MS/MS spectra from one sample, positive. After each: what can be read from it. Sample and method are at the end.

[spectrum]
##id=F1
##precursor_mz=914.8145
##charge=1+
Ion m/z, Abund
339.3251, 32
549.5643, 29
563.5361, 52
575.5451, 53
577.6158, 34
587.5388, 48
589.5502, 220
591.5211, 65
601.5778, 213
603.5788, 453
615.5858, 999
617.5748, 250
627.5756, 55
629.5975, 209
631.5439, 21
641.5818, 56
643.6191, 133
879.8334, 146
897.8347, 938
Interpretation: Best ion formula, uncertain: C58H108NO6+. Retention time: 27.8 min.

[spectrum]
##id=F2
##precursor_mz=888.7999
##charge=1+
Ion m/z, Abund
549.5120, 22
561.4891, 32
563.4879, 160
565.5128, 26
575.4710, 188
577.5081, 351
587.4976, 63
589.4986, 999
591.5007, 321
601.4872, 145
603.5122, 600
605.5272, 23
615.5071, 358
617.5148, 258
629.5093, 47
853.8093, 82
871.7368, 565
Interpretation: Best ion formula, uncertain: C56H106NO6+. Some main peaks are unassigned, so the spectrum may be mixed. Retention time: 27.8 min.

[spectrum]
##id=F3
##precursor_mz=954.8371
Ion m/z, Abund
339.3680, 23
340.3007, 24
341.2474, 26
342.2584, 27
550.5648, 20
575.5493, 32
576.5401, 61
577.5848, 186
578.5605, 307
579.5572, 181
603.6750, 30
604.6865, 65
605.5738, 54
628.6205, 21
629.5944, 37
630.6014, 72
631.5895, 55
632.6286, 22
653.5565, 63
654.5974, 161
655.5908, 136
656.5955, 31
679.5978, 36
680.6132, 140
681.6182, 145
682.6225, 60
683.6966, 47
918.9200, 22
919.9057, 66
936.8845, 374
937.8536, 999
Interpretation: Composition C61H110NO6+; not identified further. What was isolated is the M+2 isotope of that ion. Retention time: 27.9 min.

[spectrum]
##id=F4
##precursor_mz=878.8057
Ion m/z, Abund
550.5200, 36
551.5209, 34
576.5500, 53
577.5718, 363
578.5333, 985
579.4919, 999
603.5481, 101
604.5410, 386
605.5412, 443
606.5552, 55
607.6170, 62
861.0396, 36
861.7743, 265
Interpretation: Composition C55H106NO6+; not identified further. What was isolated is the M+2 isotope of that ion. Retention time: 27.9 min.

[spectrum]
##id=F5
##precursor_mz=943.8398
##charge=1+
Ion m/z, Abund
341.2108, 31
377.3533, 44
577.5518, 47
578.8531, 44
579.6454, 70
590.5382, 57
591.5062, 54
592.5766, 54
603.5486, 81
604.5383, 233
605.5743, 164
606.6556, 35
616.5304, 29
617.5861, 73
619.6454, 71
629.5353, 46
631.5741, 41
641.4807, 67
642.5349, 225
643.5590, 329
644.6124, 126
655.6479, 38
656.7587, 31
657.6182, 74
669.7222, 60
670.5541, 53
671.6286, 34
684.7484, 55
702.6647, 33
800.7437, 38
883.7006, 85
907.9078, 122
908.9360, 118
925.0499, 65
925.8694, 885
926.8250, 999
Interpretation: Best ion formula, uncertain: C59H111N2O6+. Another ion of the same compound would help confirm this. Retention time: 27.9 min.

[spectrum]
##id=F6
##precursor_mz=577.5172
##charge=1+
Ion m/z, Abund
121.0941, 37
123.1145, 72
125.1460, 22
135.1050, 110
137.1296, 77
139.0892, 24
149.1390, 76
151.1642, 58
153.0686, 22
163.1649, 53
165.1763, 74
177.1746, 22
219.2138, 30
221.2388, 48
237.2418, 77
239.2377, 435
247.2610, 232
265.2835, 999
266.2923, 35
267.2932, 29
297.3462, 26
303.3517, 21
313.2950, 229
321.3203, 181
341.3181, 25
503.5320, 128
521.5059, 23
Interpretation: Composition C37H69O4+; not identified further. A better scan would help confirm this. Retention time: 28.0 min.

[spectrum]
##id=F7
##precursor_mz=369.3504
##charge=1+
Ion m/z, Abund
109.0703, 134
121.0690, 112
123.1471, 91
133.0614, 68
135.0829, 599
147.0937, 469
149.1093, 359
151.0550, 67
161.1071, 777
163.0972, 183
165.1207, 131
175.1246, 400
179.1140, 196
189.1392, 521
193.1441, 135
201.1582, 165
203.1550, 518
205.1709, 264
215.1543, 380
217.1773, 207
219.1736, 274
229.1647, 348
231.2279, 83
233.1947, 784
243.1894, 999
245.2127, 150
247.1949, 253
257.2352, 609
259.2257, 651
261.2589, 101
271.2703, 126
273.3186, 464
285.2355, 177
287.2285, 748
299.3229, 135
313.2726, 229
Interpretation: Composition C27H45+; not identified further. A better scan would help confirm this. Some main peaks are unassigned, so the spectrum may be mixed. Retention time: 28.0 min.

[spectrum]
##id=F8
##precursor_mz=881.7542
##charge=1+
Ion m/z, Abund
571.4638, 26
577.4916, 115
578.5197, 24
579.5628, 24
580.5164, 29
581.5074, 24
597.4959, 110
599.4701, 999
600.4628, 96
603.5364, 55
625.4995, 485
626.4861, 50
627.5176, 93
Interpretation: Composition C55H102NaO6+; not identified further. A better scan would help confirm this. Retention time: 28.0 min.

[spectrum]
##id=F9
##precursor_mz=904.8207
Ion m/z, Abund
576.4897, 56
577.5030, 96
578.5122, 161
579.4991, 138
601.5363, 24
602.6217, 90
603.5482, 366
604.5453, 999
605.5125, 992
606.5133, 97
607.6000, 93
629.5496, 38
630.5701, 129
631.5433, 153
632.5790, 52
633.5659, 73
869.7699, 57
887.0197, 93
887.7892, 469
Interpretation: Best ion formula, uncertain: C57H108NO6+. What was isolated is the M+2 isotope of that ion. Retention time: 28.0 min.

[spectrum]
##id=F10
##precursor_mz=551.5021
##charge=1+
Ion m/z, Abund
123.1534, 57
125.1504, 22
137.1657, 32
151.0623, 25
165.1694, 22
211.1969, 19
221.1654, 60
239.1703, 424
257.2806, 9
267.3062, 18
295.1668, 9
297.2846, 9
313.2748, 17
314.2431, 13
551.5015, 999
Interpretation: Composition C35H67O4+; not identified further. A better scan would help confirm this. Retention time: 28.0 min.

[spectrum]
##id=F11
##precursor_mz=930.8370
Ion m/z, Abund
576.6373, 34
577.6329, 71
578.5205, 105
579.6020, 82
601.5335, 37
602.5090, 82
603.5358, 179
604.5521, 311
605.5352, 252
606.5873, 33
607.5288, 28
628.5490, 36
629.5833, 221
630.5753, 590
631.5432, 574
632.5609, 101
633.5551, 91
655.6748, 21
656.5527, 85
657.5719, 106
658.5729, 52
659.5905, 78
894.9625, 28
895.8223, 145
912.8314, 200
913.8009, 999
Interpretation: Best ion formula, uncertain: C59H110NO6+. What was isolated is the M+2 isotope of that ion. Retention time: 28.1 min.

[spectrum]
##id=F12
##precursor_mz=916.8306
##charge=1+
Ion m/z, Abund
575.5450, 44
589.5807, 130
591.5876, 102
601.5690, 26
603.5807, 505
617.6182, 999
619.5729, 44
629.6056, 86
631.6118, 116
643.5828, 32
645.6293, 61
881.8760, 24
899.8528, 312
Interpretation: Best ion formula, uncertain: C58H110NO6+. A better scan would help confirm this. Retention time: 28.1 min.

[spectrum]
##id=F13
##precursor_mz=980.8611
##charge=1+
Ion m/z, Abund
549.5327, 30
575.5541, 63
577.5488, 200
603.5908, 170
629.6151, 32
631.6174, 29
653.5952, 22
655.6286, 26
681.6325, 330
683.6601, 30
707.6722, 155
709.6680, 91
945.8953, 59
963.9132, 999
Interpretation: Best ion formula, uncertain: C63H114NO6+. Some main peaks are unassigned, so the spectrum may be mixed. Retention time: 28.2 min.

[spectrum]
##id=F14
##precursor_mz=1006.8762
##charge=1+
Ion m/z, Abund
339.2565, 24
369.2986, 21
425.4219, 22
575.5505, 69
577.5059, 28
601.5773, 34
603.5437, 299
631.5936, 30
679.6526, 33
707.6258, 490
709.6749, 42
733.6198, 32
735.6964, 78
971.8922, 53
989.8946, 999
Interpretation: Composition C65H116NO6+; not identified further. A better scan would help confirm this. Some main peaks are unassigned, so the spectrum may be mixed. Retention time: 28.2 min.

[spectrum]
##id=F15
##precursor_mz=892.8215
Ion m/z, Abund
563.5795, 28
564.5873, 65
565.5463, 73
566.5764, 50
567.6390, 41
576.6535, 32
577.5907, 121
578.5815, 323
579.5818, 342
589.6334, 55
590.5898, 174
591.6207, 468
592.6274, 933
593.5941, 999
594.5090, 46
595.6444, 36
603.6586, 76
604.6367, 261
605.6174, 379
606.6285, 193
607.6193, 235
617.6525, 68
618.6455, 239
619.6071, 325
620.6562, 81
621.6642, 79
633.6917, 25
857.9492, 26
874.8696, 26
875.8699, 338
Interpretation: Composition C56H108NO6+; not identified further. What was isolated is the M+2 isotope of that ion. Retention time: 28.2 min.

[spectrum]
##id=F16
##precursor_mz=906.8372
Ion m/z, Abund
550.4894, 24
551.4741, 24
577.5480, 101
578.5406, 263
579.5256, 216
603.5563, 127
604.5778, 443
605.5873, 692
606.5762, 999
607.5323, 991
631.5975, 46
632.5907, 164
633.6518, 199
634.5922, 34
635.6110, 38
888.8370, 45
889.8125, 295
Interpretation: Composition C57H110NO6+; not identified further. Likely class: Glycerolipids. What was isolated is the M+2 isotope of that ion. Retention time: 28.4 min.

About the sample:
Organism: Homo sapiens
Mass spectrometer: LTQ Orbitrap Velos
Method: positive ion mode lipidomics, LC-MS/MS
Time: 48 h post infection
Strain: Huh7 cell line
Material: cultured cells (lipid extract)
Treatment: mock infection
Study: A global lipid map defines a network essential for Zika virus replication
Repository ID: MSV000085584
